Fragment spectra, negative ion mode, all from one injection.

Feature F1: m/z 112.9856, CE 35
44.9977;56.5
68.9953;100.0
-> [M-H]- of C2HF3O2, probably Trifluoroacetic acid, O=C(O)C(F)(F)F. (p = 0.81). RT 7.1 min.
Annotated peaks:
- 68.9953 CF3-
Structure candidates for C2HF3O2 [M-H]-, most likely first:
- Trifluoroacetic acid, O=C(O)C(F)(F)F, p=0.81
- something else, p=0.19

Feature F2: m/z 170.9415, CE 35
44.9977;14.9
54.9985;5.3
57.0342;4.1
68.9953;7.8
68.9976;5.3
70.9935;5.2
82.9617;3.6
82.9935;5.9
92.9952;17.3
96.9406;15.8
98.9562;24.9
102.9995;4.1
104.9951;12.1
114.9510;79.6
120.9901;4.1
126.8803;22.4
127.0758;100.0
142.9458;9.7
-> Likely inorganic or metal-containing ion. This scan alone may not settle the call. (p = 0.78) The spectrum may be mixed. RT 7.1 min.

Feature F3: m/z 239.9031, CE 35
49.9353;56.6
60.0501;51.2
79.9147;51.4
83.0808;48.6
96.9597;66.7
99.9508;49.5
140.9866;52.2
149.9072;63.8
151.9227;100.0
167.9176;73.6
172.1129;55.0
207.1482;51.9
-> Likely inorganic or metal-containing ion. (p = 0.65). RT 7.1 min.

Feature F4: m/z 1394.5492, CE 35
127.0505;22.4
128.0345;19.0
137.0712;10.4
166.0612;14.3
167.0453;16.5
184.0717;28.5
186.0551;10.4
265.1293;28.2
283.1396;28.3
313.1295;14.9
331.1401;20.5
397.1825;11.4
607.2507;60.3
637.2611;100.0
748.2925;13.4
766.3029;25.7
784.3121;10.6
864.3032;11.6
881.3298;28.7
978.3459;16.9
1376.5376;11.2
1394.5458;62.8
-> Formula: undetermined. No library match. RT 7.1 min.

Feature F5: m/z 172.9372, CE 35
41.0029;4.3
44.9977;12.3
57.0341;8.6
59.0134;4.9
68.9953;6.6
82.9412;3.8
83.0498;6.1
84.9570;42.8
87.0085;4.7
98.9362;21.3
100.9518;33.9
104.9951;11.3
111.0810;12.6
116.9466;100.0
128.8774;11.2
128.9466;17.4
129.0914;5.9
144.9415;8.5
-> Likely inorganic or metal-containing ion. (p = 0.80). RT 7.1 min.

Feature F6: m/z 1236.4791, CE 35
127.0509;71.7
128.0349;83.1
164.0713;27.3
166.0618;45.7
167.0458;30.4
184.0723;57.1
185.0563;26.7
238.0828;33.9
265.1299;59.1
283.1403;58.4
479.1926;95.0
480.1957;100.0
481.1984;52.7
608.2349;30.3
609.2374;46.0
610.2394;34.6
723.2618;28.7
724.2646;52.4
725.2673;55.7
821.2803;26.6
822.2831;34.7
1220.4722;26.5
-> Formula: undetermined. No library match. RT 7.2 min.

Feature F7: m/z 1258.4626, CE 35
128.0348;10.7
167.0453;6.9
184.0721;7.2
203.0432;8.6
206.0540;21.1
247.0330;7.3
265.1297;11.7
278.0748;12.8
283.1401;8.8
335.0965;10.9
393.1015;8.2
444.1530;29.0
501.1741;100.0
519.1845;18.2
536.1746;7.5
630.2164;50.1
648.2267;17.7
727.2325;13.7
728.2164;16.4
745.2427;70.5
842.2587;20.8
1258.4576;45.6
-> Formula: undetermined. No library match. RT 7.2 min.

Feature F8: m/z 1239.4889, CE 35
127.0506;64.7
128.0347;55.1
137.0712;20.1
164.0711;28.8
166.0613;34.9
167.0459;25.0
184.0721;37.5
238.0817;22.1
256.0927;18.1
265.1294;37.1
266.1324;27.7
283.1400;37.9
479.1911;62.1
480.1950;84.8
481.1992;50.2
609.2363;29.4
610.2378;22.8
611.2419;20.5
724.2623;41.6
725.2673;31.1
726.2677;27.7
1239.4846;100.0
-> Formula: undetermined. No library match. RT 7.2 min.

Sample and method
Organism or sample type: Homo sapiens
Mass spectrometer: Thermo Orbitrap Fusion Lumos Tribrid
Preparation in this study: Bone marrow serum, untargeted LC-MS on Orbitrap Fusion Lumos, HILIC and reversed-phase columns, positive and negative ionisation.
Sample: method: reversed-phase negative; material: bone marrow serum; time: day 28 after CAR T infusion; clinical group: leukemia, long-term responder to CD19 CAR T therapy; treatment: CD19 CAR T cell therapy
Study: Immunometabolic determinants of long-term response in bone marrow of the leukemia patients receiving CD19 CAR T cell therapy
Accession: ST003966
